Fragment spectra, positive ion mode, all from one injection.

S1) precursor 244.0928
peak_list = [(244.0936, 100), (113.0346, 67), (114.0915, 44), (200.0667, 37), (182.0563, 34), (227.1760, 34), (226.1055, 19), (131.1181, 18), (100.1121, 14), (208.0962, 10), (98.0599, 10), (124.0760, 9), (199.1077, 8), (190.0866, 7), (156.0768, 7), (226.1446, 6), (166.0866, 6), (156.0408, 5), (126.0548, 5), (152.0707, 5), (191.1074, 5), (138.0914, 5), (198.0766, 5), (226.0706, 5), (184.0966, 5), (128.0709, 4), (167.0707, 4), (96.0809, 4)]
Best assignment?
Assigned ions: 200.0667 C7H10N3O4+, 114.0915 C6H12NO+, 113.0346 C4H5N2O2+. Tentative composition C9H14N3O5+. Elutes at 1.4 min.

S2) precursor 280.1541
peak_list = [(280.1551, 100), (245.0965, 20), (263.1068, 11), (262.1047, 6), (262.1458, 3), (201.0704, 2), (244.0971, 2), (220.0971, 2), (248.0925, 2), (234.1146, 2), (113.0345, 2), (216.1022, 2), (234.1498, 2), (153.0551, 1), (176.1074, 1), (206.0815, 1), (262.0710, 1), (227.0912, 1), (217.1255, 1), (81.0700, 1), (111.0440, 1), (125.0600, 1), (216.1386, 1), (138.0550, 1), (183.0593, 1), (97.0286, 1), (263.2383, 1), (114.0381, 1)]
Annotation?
Composition C15H22NO4+; not identified further. A better scan would help confirm this. Elutes at 1.4 min.

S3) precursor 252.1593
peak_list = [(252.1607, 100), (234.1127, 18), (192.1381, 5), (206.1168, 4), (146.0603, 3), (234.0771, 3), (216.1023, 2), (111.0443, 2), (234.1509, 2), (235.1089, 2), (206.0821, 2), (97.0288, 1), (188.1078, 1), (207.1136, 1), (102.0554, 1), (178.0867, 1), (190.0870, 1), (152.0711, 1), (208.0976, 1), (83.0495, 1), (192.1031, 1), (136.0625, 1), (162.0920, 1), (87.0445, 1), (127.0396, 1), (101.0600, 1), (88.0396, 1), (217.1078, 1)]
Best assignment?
Mass differences fit C2H6O to 206.1168, C2H4O2 to 192.1381. Fragments: 206.1168 C12H16NO2+, 192.1381 C12H18NO+, 111.0443 C6H7O2+, 97.0288 C5H5O2+. Tentative composition C14H22NO3+. Elutes at 1.4 min.

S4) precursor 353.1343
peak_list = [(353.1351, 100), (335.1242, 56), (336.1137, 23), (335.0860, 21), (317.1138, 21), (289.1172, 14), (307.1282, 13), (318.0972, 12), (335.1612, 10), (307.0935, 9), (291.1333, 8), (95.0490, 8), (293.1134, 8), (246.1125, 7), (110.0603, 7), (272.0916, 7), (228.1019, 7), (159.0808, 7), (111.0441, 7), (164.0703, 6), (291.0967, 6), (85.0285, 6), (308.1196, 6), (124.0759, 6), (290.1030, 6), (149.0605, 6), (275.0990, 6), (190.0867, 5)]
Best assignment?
Mass differences fit H2O to 335.1242, 2 H2O to 317.1138, CH2O2 to 307.1282, CH2O2 + H2O to 289.1172. Fragments: 335.1242 C16H19N2O6+, 318.0972 C16H16NO6+, 317.1138 C16H17N2O5+, 307.1282 C15H19N2O5+. Tentative composition C16H21N2O7+. Elutes at 1.4 min.

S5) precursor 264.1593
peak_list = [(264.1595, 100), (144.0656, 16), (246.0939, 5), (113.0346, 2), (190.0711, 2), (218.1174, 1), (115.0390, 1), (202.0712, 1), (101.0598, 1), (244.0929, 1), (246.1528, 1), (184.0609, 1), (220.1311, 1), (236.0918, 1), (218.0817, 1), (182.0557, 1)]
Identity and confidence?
Peaks explained: 218.1174 C13H16NO2+, 144.0656 C6H10NO3+, 115.0390 C5H7O3+, 101.0598 C5H9O2+. Tentative composition C15H22NO3+. Elutes at 1.5 min.

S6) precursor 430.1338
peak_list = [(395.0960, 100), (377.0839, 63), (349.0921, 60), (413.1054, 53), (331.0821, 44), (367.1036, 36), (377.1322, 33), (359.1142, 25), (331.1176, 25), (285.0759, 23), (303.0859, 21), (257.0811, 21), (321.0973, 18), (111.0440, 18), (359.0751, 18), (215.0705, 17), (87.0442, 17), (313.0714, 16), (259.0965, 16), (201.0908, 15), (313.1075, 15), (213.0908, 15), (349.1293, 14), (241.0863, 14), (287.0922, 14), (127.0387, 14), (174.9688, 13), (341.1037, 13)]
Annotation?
Mass differences fit H2O + NH3 to 395.0960. Fragments: 349.0921 C17H17O8+, 331.0821 C17H15O7+, 285.0759 C16H13O5+. Composition C18H24NO11+; not identified further. Elutes at 1.5 min.

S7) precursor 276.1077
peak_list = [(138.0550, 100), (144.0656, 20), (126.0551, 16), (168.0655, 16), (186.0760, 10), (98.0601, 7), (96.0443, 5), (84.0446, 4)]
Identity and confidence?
Mass differences fit C5H8O4 to 144.0656. Likely N-Acetylmuramic Acid, CC(=O)NC1C(O)OC(CO)C(O)C1OC(C)C(=O)O (C11H19NO8, [M+H-H2O]+). Class: Organooxygen compounds. Elutes at 1.6 min.
Possible structures (probability): N-Acetylmuramic Acid, CC(=O)NC1C(O)OC(CO)C(O)C1OC(C)C(=O)O as [M+H-H2O]+, p=0.76; CC(O)=NC1C2OCC(O2)C(O)C1OC(C)C(=O)O as [M+H]+, p=0.13; not listed, p=0.11

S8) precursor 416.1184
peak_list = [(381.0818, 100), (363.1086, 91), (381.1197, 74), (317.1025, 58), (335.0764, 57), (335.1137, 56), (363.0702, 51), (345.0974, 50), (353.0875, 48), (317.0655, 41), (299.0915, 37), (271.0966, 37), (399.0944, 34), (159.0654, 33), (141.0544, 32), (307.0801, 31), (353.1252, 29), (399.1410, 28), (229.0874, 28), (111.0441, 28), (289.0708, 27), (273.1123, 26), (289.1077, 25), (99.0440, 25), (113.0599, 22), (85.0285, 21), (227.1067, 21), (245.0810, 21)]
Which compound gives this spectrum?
Mass differences fit H2O + NH3 to 381.0818. Main product ions: 381.0818 C17H17O10+, 363.0702 C17H15O9+, 353.0875 C16H17O9+, 335.0764 C16H15O8+, 317.0655 C16H13O7+, 271.0966 C16H15O4+. C17H22NO11+; most likely C17H18O11 as [M+NH4]+. No structure assigned. Elutes at 1.6 min.

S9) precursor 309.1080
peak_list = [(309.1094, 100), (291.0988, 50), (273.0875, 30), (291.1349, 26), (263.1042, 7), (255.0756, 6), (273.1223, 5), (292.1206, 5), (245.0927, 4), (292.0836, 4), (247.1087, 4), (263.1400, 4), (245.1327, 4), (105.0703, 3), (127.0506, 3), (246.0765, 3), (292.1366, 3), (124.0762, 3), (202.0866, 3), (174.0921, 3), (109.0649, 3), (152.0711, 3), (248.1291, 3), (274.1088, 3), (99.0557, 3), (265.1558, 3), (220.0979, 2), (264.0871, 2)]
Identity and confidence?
Mass differences fit 2 H2O to 273.0875, 3 H2O to 255.0756. Fragment formulas: 273.0875 C14H13N2O4+, 255.0756 C14H11N2O3+, 245.0927 C13H13N2O3+. Composition C14H17N2O6+; not identified further. Elutes at 1.7 min.

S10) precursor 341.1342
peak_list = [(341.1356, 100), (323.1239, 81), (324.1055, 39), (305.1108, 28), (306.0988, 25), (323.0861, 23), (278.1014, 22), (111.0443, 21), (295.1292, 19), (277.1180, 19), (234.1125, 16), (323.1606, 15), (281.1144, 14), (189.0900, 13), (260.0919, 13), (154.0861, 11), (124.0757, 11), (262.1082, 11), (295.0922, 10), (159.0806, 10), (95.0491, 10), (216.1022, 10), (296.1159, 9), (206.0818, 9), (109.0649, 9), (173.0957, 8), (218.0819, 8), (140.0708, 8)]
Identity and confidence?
Mass differences fit H2O to 323.1239, CH2O2 to 295.1292, C2H6O to 295.0922, CH2O2 + H2O to 277.1180. Peaks explained: 323.1239 C15H19N2O6+, 278.1014 C14H16NO5+, 111.0443 C6H7O2+. C15H21N2O7+; most likely C15H20N2O7 as [M+H]+. No structure assigned. Class: Carboxylic acids and derivatives. Elutes at 1.7 min.

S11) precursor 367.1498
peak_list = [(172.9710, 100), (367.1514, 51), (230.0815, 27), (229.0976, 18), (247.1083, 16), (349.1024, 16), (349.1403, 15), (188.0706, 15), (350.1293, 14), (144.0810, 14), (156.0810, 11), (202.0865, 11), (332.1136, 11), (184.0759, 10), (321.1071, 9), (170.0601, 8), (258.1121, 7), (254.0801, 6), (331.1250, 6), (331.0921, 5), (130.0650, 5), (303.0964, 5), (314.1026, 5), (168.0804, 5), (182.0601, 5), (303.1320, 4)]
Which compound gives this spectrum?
Mass differences fit H2O to 349.1403, H2O + NH3 to 332.1136. Fragment formulas: 349.1403 C17H21N2O6+, 247.1083 C13H15N2O3+, 230.0815 C13H12NO3+, 229.0976 C13H13N2O2+. Tentatively Tryptophan 2-C-mannoside, NC(Cc1c(C2OC(CO)C(O)C(O)C2O)[nH]c2ccccc12)C(=O)O (C17H22N2O7, [M+H]+). Elutes at 1.7 min.
Possible structures for C17H22N2O7 [M+H]+ (probability): Tryptophan 2-C-mannoside, NC(Cc1c(C2OC(CO)C(O)C(O)C2O)[nH]c2ccccc12)C(=O)O, p=0.56; O=C(O)C1Cc2c([nH]c3ccccc23)C(C(O)C(O)C(O)C(O)CO)N1, p=0.10; 1-beta-D-Glucopyranosyl-L-tryptophan, NC(Cc1cn(C2OC(CO)C(O)C(O)C2O)c2ccccc12)C(=O)O, p=0.06; not listed, p=0.28

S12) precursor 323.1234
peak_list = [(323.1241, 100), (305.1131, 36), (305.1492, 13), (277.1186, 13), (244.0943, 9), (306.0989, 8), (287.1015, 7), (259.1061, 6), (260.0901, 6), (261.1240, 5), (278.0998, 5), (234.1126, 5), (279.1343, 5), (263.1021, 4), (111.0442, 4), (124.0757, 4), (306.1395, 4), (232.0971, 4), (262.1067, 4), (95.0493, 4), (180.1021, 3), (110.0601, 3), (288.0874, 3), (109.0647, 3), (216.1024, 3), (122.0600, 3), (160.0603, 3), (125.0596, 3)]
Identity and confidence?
Mass differences fit H2O to 305.1131, 2 H2O to 287.1015, CO2 to 279.1343, CH2O2 to 277.1186. Fragments: 305.1131 C15H17N2O5+, 277.1186 C14H17N2O4+, 261.1240 C14H17N2O3+, 234.1126 C13H16NO3+. C15H19N2O6+; most likely C15H18N2O6 as [M+H]+. No structure assigned. Elutes at 1.8 min.

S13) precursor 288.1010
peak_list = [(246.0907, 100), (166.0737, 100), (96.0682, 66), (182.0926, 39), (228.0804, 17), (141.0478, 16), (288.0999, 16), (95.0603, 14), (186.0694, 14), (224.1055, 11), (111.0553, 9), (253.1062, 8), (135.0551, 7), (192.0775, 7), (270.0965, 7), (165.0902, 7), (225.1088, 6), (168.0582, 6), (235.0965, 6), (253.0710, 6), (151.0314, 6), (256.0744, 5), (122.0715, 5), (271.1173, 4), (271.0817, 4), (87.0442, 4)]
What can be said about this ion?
Mass differences fit C2H2O to 246.0907, C2H4O2 to 228.0804. Assigned ions: 246.0907 C9H16N3O3S+, 182.0926 C8H12N3O2+. C11H18N3O4S+; most likely C11H17N3O4S as [M+H]+. No structure assigned. Class: Carboxylic acids and derivatives. Elutes at 1.8 min.

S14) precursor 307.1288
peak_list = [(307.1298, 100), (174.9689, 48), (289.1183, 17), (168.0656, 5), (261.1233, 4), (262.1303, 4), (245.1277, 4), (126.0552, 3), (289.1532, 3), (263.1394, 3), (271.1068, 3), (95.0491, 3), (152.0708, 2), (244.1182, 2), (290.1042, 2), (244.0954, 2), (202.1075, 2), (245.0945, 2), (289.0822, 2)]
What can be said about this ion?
Mass differences fit H2O to 289.1183. Composition C15H19N2O5+; not identified further. A better scan would help confirm this. Elutes at 1.9 min.

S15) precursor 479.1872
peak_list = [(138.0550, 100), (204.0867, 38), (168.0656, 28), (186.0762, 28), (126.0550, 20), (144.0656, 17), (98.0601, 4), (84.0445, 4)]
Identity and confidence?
Main product ions: 204.0867 C8H14NO5+, 186.0762 C8H12NO4+, 168.0656 C8H10NO3+, 144.0656 C6H10NO3+, 138.0550 C7H8NO2+, 126.0550 C6H8NO2+. [M+H-H2O]+ of C19H32N2O13; probably (NAG)(NAM)-None, CC(=O)NC1C(OC2C(CO)OC(O)C(NC(C)=O)C2OC(C)C(=O)O)OC(CO)C(O)C1O or a near isomer. Class: Organooxygen compounds. Elutes at 1.9 min.
Possible structures (probability): (NAG)(NAM)-None, CC(=O)NC1C(OC2C(CO)OC(O)C(NC(C)=O)C2OC(C)C(=O)O)OC(CO)C(O)C1O as [M+H-H2O]+, p=0.48; (NAG)(anNAM)-None, CC(=O)NC1C(OC2C3COC(O3)C(NC(C)=O)C2OC(C)C(=O)O)OC(CO)C(O)C1O as [M+H]+, p=0.07; beta-MurNAc-(1->4)-GlcpNAc, CC(=O)NC1C(O)OC(CO)C(OC2OC(CO)C(O)C(OC(C)C(=O)O)C2NC(C)=O)C1O as [M+H-H2O]+, p=0.07; CC(=O)NC1C(OC(=O)C(C)OC2C(O)C(CO)OC(O)C2NC(C)=O)OC(CO)C(O)C1O as [M+H-H2O]+, p=0.03; not listed, p=0.35

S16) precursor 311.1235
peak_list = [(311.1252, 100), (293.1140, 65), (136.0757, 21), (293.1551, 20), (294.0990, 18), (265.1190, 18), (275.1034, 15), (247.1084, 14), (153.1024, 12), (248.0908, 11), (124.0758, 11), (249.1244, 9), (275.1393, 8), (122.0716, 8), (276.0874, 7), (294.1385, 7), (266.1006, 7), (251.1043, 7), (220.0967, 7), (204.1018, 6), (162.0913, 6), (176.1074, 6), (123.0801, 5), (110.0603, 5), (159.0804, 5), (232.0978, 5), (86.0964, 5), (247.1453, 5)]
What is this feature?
Mass differences fit H2O to 293.1140, 2 H2O to 275.1034, CH2O2 to 265.1190, CH2O2 + H2O to 247.1084. Peaks explained: 293.1140 C14H17N2O5+, 275.1034 C14H15N2O4+, 265.1190 C13H17N2O4+, 247.1084 C13H15N2O3+, 153.1024 C8H13N2O+, 136.0757 C8H10NO+. C14H19N2O6+; most likely C14H18N2O6 as [M+H]+. No structure assigned. Elutes at 1.9 min.

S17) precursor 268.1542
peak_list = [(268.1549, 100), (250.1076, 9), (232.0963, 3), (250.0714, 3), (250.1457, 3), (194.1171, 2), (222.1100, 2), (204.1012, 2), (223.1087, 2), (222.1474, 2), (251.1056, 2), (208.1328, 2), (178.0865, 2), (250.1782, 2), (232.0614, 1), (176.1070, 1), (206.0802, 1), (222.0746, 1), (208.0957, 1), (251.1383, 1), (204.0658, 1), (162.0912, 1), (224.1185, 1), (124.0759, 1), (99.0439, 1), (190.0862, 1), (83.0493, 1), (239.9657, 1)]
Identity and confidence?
Mass differences fit C2H4O2 to 208.1328. Composition C14H22NO4+; not identified further. A better scan would help confirm this. Elutes at 1.9 min.

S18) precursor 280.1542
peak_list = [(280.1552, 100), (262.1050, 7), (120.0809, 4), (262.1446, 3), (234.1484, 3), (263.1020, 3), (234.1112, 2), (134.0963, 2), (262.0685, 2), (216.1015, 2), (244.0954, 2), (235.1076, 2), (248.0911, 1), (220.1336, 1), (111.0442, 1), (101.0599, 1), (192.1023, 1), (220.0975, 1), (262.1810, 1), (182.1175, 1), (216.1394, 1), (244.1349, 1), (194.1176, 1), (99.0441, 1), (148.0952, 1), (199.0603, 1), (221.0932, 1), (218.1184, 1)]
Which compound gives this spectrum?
Mass differences fit H2O to 262.1446, CH2O2 to 234.1484, C2H4O2 to 220.1336, C6H10O4 to 134.0963. Peaks explained: 262.1446 C15H20NO3+, 234.1484 C14H20NO2+, 220.1336 C13H18NO2+, 216.1015 C13H14NO2+, 134.0963 C9H12N+, 120.0809 C8H10N+. Composition C15H22NO4+; not identified further. Elutes at 2.0 min.

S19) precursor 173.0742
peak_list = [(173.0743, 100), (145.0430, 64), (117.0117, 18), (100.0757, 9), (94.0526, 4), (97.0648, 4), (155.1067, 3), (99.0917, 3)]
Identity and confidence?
Mass differences fit C2H4 to 145.0430, C4H8 to 117.0117. Assigned ions: 145.0430 C5H9N2OS+, 117.0117 C3H5N2OS+. C7H13N2OS+; most likely C7H12N2OS as [M+H]+. No structure assigned. Elutes at 2.0 min.

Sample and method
Source given for the study: environmental samples
Mass spectrometer: Q Exactive
Study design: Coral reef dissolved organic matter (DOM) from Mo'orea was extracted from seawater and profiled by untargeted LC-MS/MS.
Method: Q Exactive LC-MS/MS, PPL extract
Material: seawater DOM (PPL extract)
Setting: coral reef, Mo'orea
Study: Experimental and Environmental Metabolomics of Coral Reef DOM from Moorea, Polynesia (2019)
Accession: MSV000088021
